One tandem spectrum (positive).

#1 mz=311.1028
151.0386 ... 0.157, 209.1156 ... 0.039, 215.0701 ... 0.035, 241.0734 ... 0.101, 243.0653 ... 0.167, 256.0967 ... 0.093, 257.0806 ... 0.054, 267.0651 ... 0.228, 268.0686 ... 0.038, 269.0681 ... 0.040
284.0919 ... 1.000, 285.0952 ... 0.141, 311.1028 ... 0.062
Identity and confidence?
Neutral losses: HCN to 284.0919. Ranked ion formulas (unconfirmed): C17H15N2O4+, score 0.48. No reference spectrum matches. It comes off at 4.3 min.

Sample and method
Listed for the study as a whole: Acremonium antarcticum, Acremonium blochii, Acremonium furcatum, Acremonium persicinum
Mass spectrometer: impact HD
Preparation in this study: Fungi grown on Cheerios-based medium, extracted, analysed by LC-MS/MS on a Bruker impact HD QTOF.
Method: LC-MS/MS, Bruker impact HD
Medium: Cheerios-based medium
Dataset: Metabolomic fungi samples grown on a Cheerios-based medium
Keywords: Metabolomic, fungi, Microbes, Cheerios
MassIVE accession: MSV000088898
